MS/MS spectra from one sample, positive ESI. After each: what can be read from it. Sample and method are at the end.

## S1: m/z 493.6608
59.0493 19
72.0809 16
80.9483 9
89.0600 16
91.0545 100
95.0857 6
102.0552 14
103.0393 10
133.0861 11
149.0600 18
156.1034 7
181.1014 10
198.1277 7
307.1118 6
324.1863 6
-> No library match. No confident formula. Small ions: 133.0861 C6H13O3+, 103.0393 C4H7O3+, 102.0552 C4H8NO2+, 95.0857 C7H11+, 91.0545 C7H7+, 89.0600 C4H9O2+, 72.0809 C4H10N+, 59.0493 C3H7O+. Often a marker: 91.0545 (benzyl or tropylium), 89.0600 (polyethylene glycol unit); isomers are possible. Retention time: 935 s.

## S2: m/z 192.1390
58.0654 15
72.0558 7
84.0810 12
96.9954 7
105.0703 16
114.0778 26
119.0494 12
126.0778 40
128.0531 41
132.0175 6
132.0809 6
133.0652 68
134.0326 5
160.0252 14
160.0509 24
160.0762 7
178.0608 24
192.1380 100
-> Composition C12H18NO+; not identified further. This scan alone may not settle the call. Retention time: 935 s.

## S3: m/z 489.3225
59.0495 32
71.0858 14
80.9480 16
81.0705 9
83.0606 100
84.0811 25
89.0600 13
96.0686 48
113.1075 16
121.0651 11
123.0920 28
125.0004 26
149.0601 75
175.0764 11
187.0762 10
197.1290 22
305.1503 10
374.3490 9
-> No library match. No confident formula. Small ions: 123.0920 C7H11N2+, 121.0651 C8H9O+, 113.1075 C6H13N2+, 89.0600 C4H9O2+, 84.0811 C5H10N+, 83.0606 C4H7N2+, 81.0705 C6H9+, 71.0858 C5H11+, 59.0495 C3H7O+. Often a marker: 84.0811 (lysine or pipecolate immonium); isomers are possible. Retention time: 937 s.

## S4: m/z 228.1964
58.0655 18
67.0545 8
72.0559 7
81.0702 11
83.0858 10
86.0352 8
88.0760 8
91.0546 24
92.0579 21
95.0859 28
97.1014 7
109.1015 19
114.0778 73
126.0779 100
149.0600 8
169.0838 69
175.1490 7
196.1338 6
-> Composition C13H26NO2+; not identified further. This scan alone may not settle the call. Some main peaks are unassigned, so the spectrum may be mixed. Retention time: 938 s.

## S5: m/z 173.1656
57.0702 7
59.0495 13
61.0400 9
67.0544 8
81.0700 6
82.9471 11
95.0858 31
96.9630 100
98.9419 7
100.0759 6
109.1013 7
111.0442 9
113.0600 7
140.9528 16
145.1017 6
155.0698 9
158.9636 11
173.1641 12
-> Likely formula C9H20N2O ([M+H]+, ion C9H21N2O+). Retention time: 938 s.

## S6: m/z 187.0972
67.0546 55 C5H7+
72.0558 6
81.0702 15 C6H9+
83.0859 16 C6H11+
88.0218 35
93.0700 5 C7H9+ (C2H6O4 lost)
95.0859 19 C7H11+ (C2H4O4 lost)
109.1015 100 C8H13+ (CH2O4 lost)
113.0235 17 C5H5O3+ (C4H10O lost)
119.0856 6
127.0396 11 C6H7O3+ (C3H8O lost)
127.0755 6 C7H11O2+ (C2H4O2 lost)
137.0597 6 C8H9O2+ (CH6O2 lost)
137.0964 7
145.1017 10
155.0702 5 C8H11O3+ (CH4O lost)
155.1076 10
173.1175 7
-> Likely formula C9H14O4 ([M+H]+, ion C9H15O4+). Retention time: 939 s.

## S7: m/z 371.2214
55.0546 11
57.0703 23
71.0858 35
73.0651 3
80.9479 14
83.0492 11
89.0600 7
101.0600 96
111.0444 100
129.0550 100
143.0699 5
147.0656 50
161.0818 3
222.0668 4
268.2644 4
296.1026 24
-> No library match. No confident formula. Small ions: 147.0656 C6H11O4+, 129.0550 C6H9O3+, 111.0444 C6H7O2+, 101.0600 C5H9O2+, 89.0600 C4H9O2+, 83.0492 C5H7O+, 71.0858 C5H11+, 57.0703 C4H9+, 55.0546 C4H7+. Retention time: 941 s.

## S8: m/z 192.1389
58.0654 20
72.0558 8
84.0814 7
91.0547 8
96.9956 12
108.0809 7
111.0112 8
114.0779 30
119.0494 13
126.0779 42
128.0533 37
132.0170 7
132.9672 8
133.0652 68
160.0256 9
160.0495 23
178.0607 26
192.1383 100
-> Composition C12H18NO+; not identified further. This scan alone may not settle the call. Retention time: 942 s.

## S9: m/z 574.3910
59.0494 7 C3H7O+
80.9480 6
89.0599 15
107.0494 100 C7H7O+
119.0494 5 C8H7O+
119.0858 6 C9H11+
121.0652 10 C8H9O+
133.0652 80 C9H9O+
135.0808 10 C9H11O+
145.0652 43 C10H9O+
147.0808 26 C10H11O+
149.0597 6 C9H9O2+
163.0757 5 C10H11O2+
175.0764 5 C11H11O2+
181.0864 30 C10H13O3+
193.0867 5 C11H13O3+
195.1028 8 C11H15O3+
207.1013 6 C12H15O3+
-> Tentative composition C37H52NO4+. Retention time: 942 s.

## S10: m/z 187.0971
67.0545 63 C5H7+
71.0494 7 C4H7O+
72.0558 7
81.0702 13 C6H9+
83.0857 18 C6H11+
85.0649 6 C5H9O+
88.0218 45
95.0859 19 C7H11+ (C2H4O4 lost)
109.0656 6 C7H9O+ (C2H6O3 lost)
109.1015 100 C8H13+ (CH2O4 lost)
113.0235 21 C5H5O3+ (C4H10O lost)
119.0862 6
127.0394 10 C6H7O3+ (C3H8O lost)
137.0967 6
155.1072 6
159.0669 5
159.0811 8
173.1178 6
-> Likely formula C9H14O4 ([M+H]+, ion C9H15O4+). Retention time: 943 s.

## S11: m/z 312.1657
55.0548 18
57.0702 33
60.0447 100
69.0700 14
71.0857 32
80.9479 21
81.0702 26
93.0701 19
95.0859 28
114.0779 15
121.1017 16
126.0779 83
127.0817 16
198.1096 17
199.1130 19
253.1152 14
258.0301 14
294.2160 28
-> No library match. No confident formula. Small ions: 95.0859 C7H11+, 93.0701 C7H9+, 81.0702 C6H9+, 71.0857 C5H11+, 69.0700 C5H9+, 60.0447 C2H6NO+, 57.0702 C4H9+, 55.0548 C4H7+. Retention time: 943 s.

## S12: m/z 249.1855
59.0495 32 C3H7O+
83.0606 97
96.0685 100
119.0859 18 C9H11+
121.0653 19 C8H9O+
121.1014 11 C9H13+
123.0920 26
123.1174 14 C9H15+
133.1016 26 C10H13+
140.0947 13
147.1172 17 C11H15+
149.0604 22 C9H9O2+
161.0963 20 C11H13O+ (C5H12O lost)
175.1486 59 C13H19+ (C3H6O2 lost)
189.1643 21 C14H21+ (C2H4O2 lost)
193.1231 18 C12H17O2+ (C4H8 lost)
231.1748 32 C16H23O+ (H2O lost)
249.1845 90 C16H25O2+ (precursor)
-> Composition C16H25O2+; not identified further. This scan alone may not settle the call. Retention time: 944 s.

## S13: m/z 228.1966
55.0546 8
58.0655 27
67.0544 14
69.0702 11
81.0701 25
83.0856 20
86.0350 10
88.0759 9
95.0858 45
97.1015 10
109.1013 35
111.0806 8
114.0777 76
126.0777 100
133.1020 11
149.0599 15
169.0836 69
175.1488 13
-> Composition C13H26NO2+; not identified further. This scan alone may not settle the call. Retention time: 945 s.

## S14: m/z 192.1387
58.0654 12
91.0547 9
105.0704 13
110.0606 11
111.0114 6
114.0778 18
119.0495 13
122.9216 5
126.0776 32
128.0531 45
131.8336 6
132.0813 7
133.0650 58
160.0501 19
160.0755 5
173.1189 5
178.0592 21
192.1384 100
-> Composition C12H18NO+; not identified further. Retention time: 946 s.

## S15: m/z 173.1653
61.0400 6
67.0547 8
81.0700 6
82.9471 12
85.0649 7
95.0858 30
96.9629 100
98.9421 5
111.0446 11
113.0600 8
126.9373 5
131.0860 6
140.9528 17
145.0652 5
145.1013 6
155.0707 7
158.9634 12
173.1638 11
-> Likely formula C9H20N2O ([M+H]+, ion C9H21N2O+). Retention time: 946 s.

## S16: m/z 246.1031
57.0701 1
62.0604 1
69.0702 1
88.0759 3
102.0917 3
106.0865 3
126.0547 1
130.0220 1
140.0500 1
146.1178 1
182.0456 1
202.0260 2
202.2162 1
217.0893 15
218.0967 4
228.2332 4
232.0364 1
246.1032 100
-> Likely formula C16H11N3 ([M+H]+, ion C16H12N3+). Retention time: 946 s.

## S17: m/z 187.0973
59.0495 5 C3H7O+
67.0545 61 C5H7+
71.0494 7 C4H7O+
72.0560 6
81.0701 15 C6H9+
83.0858 15 C6H11+
88.0218 32
93.0704 6 C7H9+ (C2H6O4 lost)
95.0858 22 C7H11+ (C2H4O4 lost)
109.1015 100 C8H13+ (CH2O4 lost)
113.0235 15 C5H5O3+ (C4H10O lost)
119.0858 7
127.0392 9 C6H7O3+ (C3H8O lost)
137.0966 7
155.1075 9
155.1267 6
159.0810 5
173.1179 8
-> Likely formula C9H14O4 ([M+H]+, ion C9H15O4+). Retention time: 947 s.

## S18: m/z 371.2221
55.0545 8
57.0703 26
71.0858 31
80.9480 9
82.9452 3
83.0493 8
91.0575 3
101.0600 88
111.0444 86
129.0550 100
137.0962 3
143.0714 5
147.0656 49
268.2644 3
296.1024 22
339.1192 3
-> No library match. Ranked ion formulas (unconfirmed): C23H31O4+, score 0.60. If C23H31O4+: fragment formulas: 147.0656 C6H11O4+, 143.0714 C7H11O3+, 129.0550 C6H9O3+, 111.0444 C6H7O2+, 101.0600 C5H9O2+, 83.0493 C5H7O+, 71.0858 C5H11+, 57.0703 C4H9+, 55.0545 C4H7+. Retention time: 947 s.

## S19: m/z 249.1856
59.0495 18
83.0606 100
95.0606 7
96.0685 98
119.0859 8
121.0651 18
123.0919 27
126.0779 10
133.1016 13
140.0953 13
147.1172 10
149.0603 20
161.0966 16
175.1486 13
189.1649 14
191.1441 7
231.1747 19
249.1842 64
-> Composition C16H25O2+; not identified further. This scan alone may not settle the call. Retention time: 947 s.

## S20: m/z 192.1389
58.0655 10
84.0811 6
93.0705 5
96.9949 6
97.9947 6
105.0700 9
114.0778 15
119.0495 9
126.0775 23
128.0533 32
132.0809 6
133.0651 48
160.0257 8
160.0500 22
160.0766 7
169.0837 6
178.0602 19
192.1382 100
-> Composition C12H18NO+; not identified further. Retention time: 950 s.

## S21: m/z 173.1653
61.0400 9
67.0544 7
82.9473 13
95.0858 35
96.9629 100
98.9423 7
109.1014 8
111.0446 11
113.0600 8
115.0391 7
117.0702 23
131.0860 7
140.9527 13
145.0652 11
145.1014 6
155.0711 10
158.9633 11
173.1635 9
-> Likely formula C9H20N2O ([M+H]+, ion C9H21N2O+). Retention time: 950 s.

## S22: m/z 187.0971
55.0547 5 C4H7+
59.0496 5 C3H7O+
67.0545 63 C5H7+
71.0495 5 C4H7O+
81.0701 16 C6H9+
83.0857 15 C6H11+
85.0649 6 C5H9O+
88.0218 34
91.0545 6 C7H7+ (C2H8O4 lost)
95.0858 16 C7H11+ (C2H4O4 lost)
109.1015 100 C8H13+ (CH2O4 lost)
113.0238 15 C5H5O3+ (C4H10O lost)
119.0859 6
127.0395 10 C6H7O3+ (C3H8O lost)
155.0707 5 C8H11O3+ (CH4O lost)
155.1069 7
159.0808 5
173.1175 9
-> Likely formula C9H14O4 ([M+H]+, ion C9H15O4+). Retention time: 950 s.

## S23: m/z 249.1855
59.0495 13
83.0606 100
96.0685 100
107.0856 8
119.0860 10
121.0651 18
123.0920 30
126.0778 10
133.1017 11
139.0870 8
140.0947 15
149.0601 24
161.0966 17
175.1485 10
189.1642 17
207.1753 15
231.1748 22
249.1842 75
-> Composition C16H25O2+; not identified further. This scan alone may not settle the call. Retention time: 951 s.

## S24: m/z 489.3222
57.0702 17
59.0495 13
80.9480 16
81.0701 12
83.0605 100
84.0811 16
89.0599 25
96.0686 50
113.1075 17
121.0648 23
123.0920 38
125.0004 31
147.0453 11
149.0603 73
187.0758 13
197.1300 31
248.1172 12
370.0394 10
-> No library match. No confident formula. Small ions: 123.0920 C7H11N2+, 121.0648 C8H9O+, 113.1075 C6H13N2+, 89.0599 C4H9O2+, 84.0811 C5H10N+, 83.0605 C4H7N2+, 81.0701 C6H9+, 59.0495 C3H7O+, 57.0702 C4H9+. Often a marker: 89.0599 (polyethylene glycol unit), 84.0811 (lysine or pipecolate immonium); isomers are possible. Retention time: 951 s.

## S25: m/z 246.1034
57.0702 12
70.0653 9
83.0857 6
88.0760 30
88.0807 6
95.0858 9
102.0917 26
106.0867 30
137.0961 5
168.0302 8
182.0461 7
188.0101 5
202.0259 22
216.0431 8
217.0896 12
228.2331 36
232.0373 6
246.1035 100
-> Composition C16H12N3+; not identified further. This scan alone may not settle the call. Retention time: 953 s.

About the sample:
Acquired on: Q Exactive
Preparation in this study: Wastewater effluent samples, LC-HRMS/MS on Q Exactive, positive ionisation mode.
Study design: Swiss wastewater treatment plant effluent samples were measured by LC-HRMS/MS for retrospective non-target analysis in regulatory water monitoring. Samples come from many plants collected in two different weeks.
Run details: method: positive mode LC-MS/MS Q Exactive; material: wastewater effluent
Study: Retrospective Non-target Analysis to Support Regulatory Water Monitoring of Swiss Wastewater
Keywords: wastewater, wastewater effluent
